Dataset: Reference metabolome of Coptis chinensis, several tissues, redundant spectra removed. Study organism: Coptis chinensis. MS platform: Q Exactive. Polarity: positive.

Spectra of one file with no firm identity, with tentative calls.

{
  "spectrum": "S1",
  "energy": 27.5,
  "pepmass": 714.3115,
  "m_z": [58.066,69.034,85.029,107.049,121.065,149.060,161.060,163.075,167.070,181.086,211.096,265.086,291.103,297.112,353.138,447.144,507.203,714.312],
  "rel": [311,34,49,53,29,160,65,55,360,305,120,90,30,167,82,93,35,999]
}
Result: Low-mass fragments fit 121.065 C8H9O+, 107.049 C7H7O+.

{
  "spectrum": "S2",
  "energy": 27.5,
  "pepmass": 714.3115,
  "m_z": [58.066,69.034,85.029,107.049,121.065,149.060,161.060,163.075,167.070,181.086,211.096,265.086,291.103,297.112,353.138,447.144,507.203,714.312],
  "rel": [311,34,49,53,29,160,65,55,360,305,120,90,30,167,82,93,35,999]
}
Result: Low-mass fragments fit 121.065 C8H9O+, 107.049 C7H7O+.

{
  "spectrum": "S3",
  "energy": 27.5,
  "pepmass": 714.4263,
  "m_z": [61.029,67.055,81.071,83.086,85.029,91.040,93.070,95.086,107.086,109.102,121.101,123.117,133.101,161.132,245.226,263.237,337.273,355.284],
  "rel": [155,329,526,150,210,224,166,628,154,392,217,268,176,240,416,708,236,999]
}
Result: Candidate ion formulas, none certain: C33H64NO15+ (score 0.38, explains 88%). Low-mass fragments fit 161.132 C12H17+, 133.101 C10H13+, 123.117 C9H15+, 121.101 C9H13+, 109.102 C8H13+, 107.086 C8H11+, 95.086 C7H11+, 93.070 C7H9+, 91.040 C3H7O3+, 85.029 C4H5O2+, 83.086 C6H11+, 81.071 C6H9+.

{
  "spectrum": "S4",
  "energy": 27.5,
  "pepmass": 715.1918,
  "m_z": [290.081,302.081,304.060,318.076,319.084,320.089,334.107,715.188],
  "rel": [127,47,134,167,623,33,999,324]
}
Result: Candidate ion formulas, none certain: C40H31N2O11+ (score 0.23, explains 100%).

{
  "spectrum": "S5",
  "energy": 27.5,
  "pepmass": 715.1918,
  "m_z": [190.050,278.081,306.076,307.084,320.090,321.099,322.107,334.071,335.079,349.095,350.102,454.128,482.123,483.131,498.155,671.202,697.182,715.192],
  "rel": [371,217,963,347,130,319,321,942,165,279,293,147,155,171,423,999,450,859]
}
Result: Candidate ion formulas, none certain: C40H31N2O11+ (score 0.59, explains 100%). Top candidate: [M+H]+ of C40H30N2O11. If C40H31N2O11+: fragments: 697.182 C40H29N2O10+, 671.202 C39H31N2O9+, 498.155 C29H24NO7+, 482.123 C28H20NO7+, 454.128 C27H20NO6+, 350.102 C20H16NO5+, 334.071 C19H12NO5+, 322.107 C19H16NO4+, 306.076 C18H12NO4+, 278.081 C17H12NO3+, 190.050 C10H8NO3+. Neutral losses: H2O to 697.182, CO2 to 671.202.

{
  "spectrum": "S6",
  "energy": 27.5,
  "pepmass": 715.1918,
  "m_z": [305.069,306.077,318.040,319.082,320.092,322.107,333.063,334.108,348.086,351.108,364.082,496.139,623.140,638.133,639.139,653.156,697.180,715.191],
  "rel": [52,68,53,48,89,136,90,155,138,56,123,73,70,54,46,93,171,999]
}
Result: Candidate ion formulas, none certain: C40H31N2O11+ (score 0.73, explains 100%). Top candidate: [M+H]+ of C40H30N2O11. If C40H31N2O11+: main product ions: 697.180 C40H29N2O10+, 653.156 C38H25N2O9+, 639.139 C37H23N2O9+, 496.139 C29H22NO7+, 364.082 C20H14NO6+, 351.108 C17H19O8+, 348.086 C20H14NO5+, 334.108 C20H16NO4+, 322.107 C19H16NO4+, 320.092 C19H14NO4+, 319.082 C16H15O7+, 306.077 C18H12NO4+. Neutral losses: H2O to 697.180.

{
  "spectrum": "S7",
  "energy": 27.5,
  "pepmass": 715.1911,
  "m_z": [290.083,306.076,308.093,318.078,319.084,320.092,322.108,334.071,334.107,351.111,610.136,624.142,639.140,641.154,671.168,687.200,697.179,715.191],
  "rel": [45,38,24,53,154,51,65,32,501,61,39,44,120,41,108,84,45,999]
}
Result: Candidate ion formulas, none certain: C40H31N2O11+ (score 0.40, explains 93%).

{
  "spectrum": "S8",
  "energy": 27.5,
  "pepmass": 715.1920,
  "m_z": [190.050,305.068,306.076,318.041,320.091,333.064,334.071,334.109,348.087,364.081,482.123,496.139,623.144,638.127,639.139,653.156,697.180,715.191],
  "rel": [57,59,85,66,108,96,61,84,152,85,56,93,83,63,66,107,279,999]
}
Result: Candidate ion formulas, none certain: C40H31N2O11+ (score 0.75, explains 96%). Top candidate: [M+H]+ of C40H30N2O11. If C40H31N2O11+: peaks explained: 697.180 C40H29N2O10+, 653.156 C38H25N2O9+, 639.139 C37H23N2O9+, 623.144 C37H23N2O8+, 496.139 C29H22NO7+, 482.123 C28H20NO7+, 364.081 C20H14NO6+, 348.087 C20H14NO5+, 334.109 C20H16NO4+, 334.071 C19H12NO5+, 320.091 C19H14NO4+, 306.076 C18H12NO4+, 190.050 C10H8NO3+. Neutral losses: H2O to 697.180.

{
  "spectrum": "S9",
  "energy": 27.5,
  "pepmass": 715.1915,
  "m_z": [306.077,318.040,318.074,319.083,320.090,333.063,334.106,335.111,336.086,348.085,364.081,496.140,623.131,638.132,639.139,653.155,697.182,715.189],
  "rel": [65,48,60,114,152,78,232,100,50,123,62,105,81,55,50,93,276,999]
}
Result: Candidate ion formulas, none certain: C40H31N2O11+ (score 0.28, explains 95%). Neutral losses: H2O to 697.182.

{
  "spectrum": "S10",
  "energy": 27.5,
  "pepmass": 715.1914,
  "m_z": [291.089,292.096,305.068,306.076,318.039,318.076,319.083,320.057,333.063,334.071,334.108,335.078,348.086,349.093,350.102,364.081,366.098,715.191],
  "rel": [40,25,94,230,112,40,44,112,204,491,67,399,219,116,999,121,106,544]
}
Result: Candidate ion formulas, none certain: C21H40N4O21P+ (score 0.16, explains 100%).

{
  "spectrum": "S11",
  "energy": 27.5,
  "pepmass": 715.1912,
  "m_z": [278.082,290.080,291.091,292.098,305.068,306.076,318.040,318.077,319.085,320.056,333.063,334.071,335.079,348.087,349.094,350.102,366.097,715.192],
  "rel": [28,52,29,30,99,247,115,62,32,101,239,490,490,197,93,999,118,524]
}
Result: Candidate ion formulas, none certain: C40H31N2O11+ (score 0.14, explains 100%).

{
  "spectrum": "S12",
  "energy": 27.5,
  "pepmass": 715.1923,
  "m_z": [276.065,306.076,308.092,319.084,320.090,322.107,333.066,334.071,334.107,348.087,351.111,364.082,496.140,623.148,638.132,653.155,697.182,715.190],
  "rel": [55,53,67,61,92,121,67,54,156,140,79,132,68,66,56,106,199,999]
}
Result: Candidate ion formulas, none certain: C40H31N2O11+ (score 0.62, explains 96%). Top candidate: [M+H]+ of C40H30N2O11. If C40H31N2O11+: fragments: 697.182 C40H29N2O10+, 653.155 C38H25N2O9+, 623.148 C37H23N2O8+, 496.140 C29H22NO7+, 364.082 C20H14NO6+, 348.087 C20H14NO5+, 334.107 C20H16NO4+, 334.071 C19H12NO5+, 322.107 C19H16NO4+, 308.092 C18H14NO4+, 306.076 C18H12NO4+, 276.065 C17H10NO3+. Neutral losses: H2O to 697.182.

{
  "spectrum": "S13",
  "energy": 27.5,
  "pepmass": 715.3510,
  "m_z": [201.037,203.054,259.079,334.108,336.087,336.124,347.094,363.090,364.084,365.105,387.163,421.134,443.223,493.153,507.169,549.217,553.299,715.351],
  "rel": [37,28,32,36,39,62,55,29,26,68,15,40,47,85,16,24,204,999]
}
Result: Best ion formula, uncertain: C33H56NaO15+. Estimated probability 0.82.
Peak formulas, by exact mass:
  715.351: C33H56NaO15+ precursor
  553.299: C27H46NaO10+ (C6H10O5 lost)
  493.153: C18H30NaO14+
  421.134: C17H25O12+
  387.163: C16H28NaO9+
  365.105: C12H22NaO11+
  363.090: C12H20NaO11+
  347.094: C12H20NaO10+
  259.079: C9H16NaO7+
  203.054: C6H12NaO6+
  201.037: C6H10NaO6+

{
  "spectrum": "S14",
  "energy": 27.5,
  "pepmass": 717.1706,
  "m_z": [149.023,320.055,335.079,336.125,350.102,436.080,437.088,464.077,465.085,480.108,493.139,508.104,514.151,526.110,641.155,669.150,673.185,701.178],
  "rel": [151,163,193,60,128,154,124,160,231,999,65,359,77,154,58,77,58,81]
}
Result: Candidate ion formulas, none certain: C20H38N4O22P+ (score 0.17, explains 100%).

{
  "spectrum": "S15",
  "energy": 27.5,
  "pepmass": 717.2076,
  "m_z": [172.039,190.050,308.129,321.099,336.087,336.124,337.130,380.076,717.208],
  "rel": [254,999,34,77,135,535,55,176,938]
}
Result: Candidate ion formulas, none certain: C21H42N4O21P+ (score 0.09, explains 98%).

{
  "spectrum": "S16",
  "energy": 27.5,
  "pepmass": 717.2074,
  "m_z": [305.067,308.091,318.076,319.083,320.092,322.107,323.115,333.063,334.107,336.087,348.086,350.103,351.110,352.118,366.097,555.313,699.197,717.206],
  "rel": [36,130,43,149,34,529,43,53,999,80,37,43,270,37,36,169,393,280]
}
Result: Candidate ion formulas, none certain: C40H33N2O11+ (score 0.15, explains 94%). Neutral losses: H2O to 699.197.

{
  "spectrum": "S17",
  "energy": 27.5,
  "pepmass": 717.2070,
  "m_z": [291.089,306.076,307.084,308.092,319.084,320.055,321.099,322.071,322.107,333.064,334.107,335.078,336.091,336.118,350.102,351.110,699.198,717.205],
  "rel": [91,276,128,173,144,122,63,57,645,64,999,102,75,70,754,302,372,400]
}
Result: Candidate ion formulas, none certain: C40H33N2O11+ (score 0.08, explains 100%). Neutral losses: H2O to 699.198.

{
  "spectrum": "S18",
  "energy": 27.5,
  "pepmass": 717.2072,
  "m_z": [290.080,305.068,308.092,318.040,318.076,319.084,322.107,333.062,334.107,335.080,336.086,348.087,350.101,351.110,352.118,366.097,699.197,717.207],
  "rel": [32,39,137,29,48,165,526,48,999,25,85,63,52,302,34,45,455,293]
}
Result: Candidate ion formulas, none certain: C40H33N2O11+ (score 0.11, explains 100%). Neutral losses: H2O to 699.197.

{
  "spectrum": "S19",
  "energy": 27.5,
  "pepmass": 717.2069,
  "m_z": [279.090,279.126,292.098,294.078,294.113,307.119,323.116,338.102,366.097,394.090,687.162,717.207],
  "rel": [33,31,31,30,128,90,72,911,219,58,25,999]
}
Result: Candidate ion formulas, none certain: C21H42N4O21P+ (score 0.11, explains 98%).

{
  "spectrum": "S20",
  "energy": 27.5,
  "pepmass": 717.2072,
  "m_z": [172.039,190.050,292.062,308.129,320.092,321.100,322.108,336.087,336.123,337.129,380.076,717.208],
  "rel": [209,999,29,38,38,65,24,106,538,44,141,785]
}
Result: Candidate ion formulas, none certain: C21H42N4O21P+ (score 0.12, explains 100%).

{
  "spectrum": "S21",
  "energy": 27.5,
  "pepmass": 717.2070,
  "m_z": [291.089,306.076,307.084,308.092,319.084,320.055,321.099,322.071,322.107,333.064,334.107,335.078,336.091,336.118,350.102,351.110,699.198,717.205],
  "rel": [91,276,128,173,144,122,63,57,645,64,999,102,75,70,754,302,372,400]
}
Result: Candidate ion formulas, none certain: C40H33N2O11+ (score 0.08, explains 100%). Neutral losses: H2O to 699.198.

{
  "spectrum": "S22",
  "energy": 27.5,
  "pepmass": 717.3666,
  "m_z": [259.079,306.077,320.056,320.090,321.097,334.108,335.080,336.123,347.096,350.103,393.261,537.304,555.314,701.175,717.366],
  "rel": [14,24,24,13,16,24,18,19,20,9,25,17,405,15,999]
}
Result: Candidate ion formulas, none certain: C39H57O10S+ (score 0.27, explains 93%). Neutral losses: C6H10O5 to 555.314.

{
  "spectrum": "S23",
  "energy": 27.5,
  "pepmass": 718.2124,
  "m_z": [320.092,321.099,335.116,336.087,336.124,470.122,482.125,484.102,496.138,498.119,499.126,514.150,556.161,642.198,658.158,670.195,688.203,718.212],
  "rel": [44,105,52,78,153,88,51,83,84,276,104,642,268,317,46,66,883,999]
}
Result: Candidate ion formulas, none certain: C37H36NO14+ (score 0.53, explains 96%); C29H40N3O16S+ (score 0.11, explains 96%). If C37H36NO14+: main product ions: 688.203 C36H34NO13+, 658.158 C34H28NO13+, 642.198 C35H32NO11+, 556.161 C31H26NO9+, 514.150 C29H24NO8+, 498.119 C28H20NO8+, 496.138 C29H22NO7+, 484.102 C27H18NO8+, 482.125 C28H20NO7+, 470.122 C27H20NO7+, 336.124 C20H18NO4+, 336.087 C19H14NO5+, 320.092 C19H14NO4+. Neutral losses: CH2O to 688.203, C6H10O5 to 556.161.

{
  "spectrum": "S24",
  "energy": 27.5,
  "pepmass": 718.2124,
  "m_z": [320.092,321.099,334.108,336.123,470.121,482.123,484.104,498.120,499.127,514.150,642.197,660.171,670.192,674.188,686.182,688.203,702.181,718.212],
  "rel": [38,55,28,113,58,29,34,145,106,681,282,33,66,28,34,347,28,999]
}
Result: Candidate ion formulas, none certain: C37H36NO14+ (score 0.53, explains 97%); C29H40N3O16S+ (score 0.11, explains 97%). If C37H36NO14+: main product ions: 702.181 C36H32NO14+, 688.203 C36H34NO13+, 674.188 C35H32NO13+, 670.192 C36H32NO12+, 660.171 C34H30NO13+, 642.197 C35H32NO11+, 514.150 C29H24NO8+, 498.120 C28H20NO8+, 484.104 C27H18NO8+, 482.123 C28H20NO7+, 336.123 C20H18NO4+, 334.108 C20H16NO4+, 320.092 C19H14NO4+. Neutral losses: CH2O to 688.203.

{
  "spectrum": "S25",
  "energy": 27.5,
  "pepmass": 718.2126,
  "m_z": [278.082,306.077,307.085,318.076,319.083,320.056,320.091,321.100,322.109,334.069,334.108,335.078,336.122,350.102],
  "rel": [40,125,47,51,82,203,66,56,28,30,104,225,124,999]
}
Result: Candidate ion formulas, none certain: C37H36NO14+ (score 0.52, explains 97%); C29H40N3O16S+ (score 0.47, explains 100%). If C37H36NO14+: fragment formulas: 350.102 C20H16NO5+, 336.122 C20H18NO4+, 334.108 C20H16NO4+, 320.091 C19H14NO4+, 320.056 C18H10NO5+, 318.076 C19H12NO4+, 306.077 C18H12NO4+, 278.082 C17H12NO3+.
